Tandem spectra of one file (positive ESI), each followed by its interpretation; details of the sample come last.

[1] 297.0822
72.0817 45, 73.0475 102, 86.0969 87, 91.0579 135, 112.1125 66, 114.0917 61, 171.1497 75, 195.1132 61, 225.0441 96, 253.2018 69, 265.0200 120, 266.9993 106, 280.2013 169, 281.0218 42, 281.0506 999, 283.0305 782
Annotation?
Reads as siloxane background ion. This scan alone may not settle the call. Retention time: 222 s.

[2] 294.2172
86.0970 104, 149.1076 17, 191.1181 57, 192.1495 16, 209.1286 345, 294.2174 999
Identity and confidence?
Best ion formula, uncertain: C16H28N3O2+. Retention time: 222 s.
Assigned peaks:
86.0970: C5H12N+
149.1076: C9H13N2+
191.1181: C11H15N2O+
192.1495: C11H18N3+
209.1286: C11H17N2O2+ (loss of C5H11N)
294.2174: C16H28N3O2+ precursor

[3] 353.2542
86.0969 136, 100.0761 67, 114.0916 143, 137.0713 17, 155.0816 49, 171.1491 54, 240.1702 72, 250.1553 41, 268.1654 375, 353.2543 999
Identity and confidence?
Low-mass fragments fit 155.0816 C7H11N2O2+, 114.0916 C6H12NO+, 100.0761 C5H10NO+, 86.0969 C5H12N+. No confident formula. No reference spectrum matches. Retention time: 223 s.

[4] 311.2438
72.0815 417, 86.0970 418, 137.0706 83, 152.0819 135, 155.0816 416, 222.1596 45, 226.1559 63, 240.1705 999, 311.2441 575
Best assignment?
Low-mass fragments fit 155.0816 C7H11N2O2+, 152.0819 C7H10N3O+, 86.0970 C5H12N+, 72.0815 C4H10N+. No confident formula. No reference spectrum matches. Retention time: 223 s.

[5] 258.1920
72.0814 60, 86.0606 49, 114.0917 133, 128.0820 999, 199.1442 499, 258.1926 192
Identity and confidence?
Best ion formula, uncertain: C11H24N5O2+. Retention time: 225 s.
Assigned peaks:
72.0814: C4H10N+
86.0606: C4H8NO+
114.0917: C6H12NO+
128.0820: C5H10N3O+
199.1442: C10H19N2O2+ (loss of CH5N3)
258.1926: C11H24N5O2+ precursor

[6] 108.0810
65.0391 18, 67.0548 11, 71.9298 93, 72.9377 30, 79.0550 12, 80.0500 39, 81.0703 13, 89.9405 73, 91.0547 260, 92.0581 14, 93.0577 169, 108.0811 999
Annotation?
Likely formula C7H9N ([M+H]+, ion C7H10N+). Retention time: 225 s.
Assigned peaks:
65.0391: C5H5+ (loss of C2H5N)
67.0548: C5H7+ (loss of C2H3N)
79.0550: C6H7+ (loss of CH3N)
80.0500: C5H6N+ (loss of C2H4)
81.0703: C6H9+ (loss of HCN)
91.0547: C7H7+ (loss of NH3)
93.0577: C6H7N+•
108.0811: C7H10N+ precursor

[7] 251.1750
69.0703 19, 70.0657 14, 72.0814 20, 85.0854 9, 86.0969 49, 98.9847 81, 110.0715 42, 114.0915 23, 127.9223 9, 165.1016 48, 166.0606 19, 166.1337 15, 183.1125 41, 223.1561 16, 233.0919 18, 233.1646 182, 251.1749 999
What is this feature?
Best ion formula, uncertain: C14H23N2O2+. Retention time: 227 s.
Assigned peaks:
69.0703: C5H9+
70.0657: C4H8N+
72.0814: C4H10N+
86.0969: C5H12N+
114.0915: C6H12NO+
183.1125: C9H15N2O2+ (loss of C5H8)
233.1646: C14H21N2O+ (loss of H2O)
251.1749: C14H23N2O2+ precursor

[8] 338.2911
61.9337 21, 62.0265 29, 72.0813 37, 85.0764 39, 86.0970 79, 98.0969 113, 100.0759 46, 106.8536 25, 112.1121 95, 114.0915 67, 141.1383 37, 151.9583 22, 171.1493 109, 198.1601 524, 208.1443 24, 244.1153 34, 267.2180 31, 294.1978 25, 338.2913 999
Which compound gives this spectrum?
Likely formula C18H35N5O ([M+H]+, ion C18H36N5O+). Retention time: 227 s.
Assigned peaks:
72.0813: C4H10N+
85.0764: C4H9N2+
86.0970: C5H12N+
98.0969: C6H12N+
100.0759: C5H10NO+
112.1121: C7H14N+
114.0915: C6H12NO+
141.1383: C8H17N2+
171.1493: C9H19N2O+
198.1601: C10H20N3O+
208.1443: C11H18N3O+
267.2180: C14H27N4O+ (loss of C4H9N)
338.2913: C18H36N5O+ precursor

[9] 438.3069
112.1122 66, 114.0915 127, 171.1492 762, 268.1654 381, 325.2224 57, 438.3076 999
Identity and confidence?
Low-mass fragments fit 114.0915 C6H12NO+, 112.1122 C7H14N+. No confident formula. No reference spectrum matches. Retention time: 229 s.

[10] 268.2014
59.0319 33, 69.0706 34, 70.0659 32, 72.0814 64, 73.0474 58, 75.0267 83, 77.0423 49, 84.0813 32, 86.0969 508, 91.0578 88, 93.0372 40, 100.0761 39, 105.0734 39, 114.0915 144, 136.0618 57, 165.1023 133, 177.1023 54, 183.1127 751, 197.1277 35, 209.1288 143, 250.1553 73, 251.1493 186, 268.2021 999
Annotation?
Best ion formula, uncertain: C14H26N3O2+. Retention time: 229 s.
Assigned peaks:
69.0706: C5H9+
70.0659: C4H8N+
72.0814: C4H10N+
84.0813: C5H10N+
86.0969: C5H12N+
100.0761: C5H10NO+
114.0915: C6H12NO+
165.1023: C9H13N2O+
183.1127: C9H15N2O2+ (loss of C5H11N)
209.1288: C11H17N2O2+ (loss of C3H9N)
268.2021: C14H26N3O2+ precursor

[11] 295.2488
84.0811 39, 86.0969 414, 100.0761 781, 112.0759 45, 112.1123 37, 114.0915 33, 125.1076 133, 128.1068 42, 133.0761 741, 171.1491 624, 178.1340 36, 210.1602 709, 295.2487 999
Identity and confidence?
Low-mass fragments fit 125.1076 C7H13N2+, 112.0759 C6H10NO+, 100.0761 C5H10NO+, 86.0969 C5H12N+. Formula candidates: C16H31N4O+ 0.44. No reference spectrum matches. Retention time: 230 s.

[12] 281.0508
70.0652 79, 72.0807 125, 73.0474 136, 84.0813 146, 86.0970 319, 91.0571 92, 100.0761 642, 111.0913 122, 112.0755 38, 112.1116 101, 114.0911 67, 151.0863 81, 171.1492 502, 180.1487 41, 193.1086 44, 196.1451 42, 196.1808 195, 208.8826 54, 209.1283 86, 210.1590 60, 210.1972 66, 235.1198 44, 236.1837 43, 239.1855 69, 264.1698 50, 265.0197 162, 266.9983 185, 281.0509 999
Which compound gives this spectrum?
Reads as siloxane background ion. This scan alone may not settle the call. Retention time: 231 s.

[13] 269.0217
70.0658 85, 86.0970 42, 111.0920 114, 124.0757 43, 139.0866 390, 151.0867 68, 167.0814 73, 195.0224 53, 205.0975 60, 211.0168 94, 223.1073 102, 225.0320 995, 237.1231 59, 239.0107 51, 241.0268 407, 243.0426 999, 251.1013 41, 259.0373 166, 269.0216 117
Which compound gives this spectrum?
Probably not a sample metabolite as such: iron adduct ion, FeC9H13N2O4+. Retention time: 235 s.

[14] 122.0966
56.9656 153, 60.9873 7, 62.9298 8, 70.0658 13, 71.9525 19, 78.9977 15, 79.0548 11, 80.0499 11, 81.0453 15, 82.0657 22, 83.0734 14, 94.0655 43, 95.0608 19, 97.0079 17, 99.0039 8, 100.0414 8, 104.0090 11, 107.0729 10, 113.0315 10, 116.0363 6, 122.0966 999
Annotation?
Best ion formula, uncertain: C8H12N+. This spectrum alone may not be enough to confirm it. Retention time: 235 s.

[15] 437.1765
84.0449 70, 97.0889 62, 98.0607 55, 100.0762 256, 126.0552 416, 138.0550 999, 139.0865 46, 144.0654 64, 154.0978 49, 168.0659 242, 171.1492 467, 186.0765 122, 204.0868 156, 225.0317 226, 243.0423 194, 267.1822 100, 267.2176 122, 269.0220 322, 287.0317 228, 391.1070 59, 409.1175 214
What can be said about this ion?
Likely formula C17H28N2O11 ([M+H]+, ion C17H29N2O11+). Retention time: 235 s.
Assigned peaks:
84.0449: C4H6NO+
98.0607: C5H8NO+
100.0762: C5H10NO+
126.0552: C6H8NO2+
138.0550: C7H8NO2+
139.0865: C7H11N2O+
144.0654: C6H10NO3+
168.0659: C8H10NO3+
171.1492: C9H19N2O+
186.0765: C8H12NO4+
204.0868: C8H14NO5+

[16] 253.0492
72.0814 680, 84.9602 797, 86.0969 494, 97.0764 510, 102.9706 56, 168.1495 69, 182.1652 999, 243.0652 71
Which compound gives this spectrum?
Low-mass fragments fit 97.0764 C5H9N2+, 86.0969 C5H12N+, 72.0814 C4H10N+. No confident formula. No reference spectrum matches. Retention time: 235 s.

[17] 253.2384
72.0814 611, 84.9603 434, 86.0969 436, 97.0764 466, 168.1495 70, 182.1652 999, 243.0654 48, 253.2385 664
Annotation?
Best ion formula, uncertain: C14H29N4+. Retention time: 235 s.
Assigned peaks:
72.0814: C4H10N+
86.0969: C5H12N+
97.0764: C5H9N2+
168.1495: C9H18N3+ (loss of C5H11N)
182.1652: C10H20N3+ (loss of C4H9N)
253.2385: C14H29N4+ precursor

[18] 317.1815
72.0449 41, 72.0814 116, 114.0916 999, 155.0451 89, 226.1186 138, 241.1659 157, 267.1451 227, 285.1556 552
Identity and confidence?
Best ion formula, uncertain: C13H25N4O5+. Retention time: 236 s.
Assigned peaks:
72.0449: C3H6NO+
72.0814: C4H10N+
114.0916: C6H12NO+
155.0451: C6H7N2O3+
226.1186: C10H16N3O3+ (loss of C3H9NO2)
241.1659: C11H21N4O2+ (loss of C2H4O3)
267.1451: C12H19N4O3+ (loss of CH6O2)

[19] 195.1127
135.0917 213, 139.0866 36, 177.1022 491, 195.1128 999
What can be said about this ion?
Likely formula C10H14N2O2 ([M+H]+, ion C10H15N2O2+). Retention time: 237 s.
Assigned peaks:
135.0917: C8H11N2+ (loss of C2H4O2)
139.0866: C7H11N2O+ (loss of C3H4O)
177.1022: C10H13N2O+ (loss of H2O)
195.1128: C10H15N2O2+ precursor
Ranked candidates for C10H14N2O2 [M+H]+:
Cc1nc(C)c(CCC(=O)O)nc1C (in silico) 14%
none of these 86%

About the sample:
Source: Caenorhabditis elegans
MS platform: Q Exactive HF
Method: MS2 acquisition: top5
Genotype: wild type (N2)
Material: spent medium (exo-metabolome)
Study: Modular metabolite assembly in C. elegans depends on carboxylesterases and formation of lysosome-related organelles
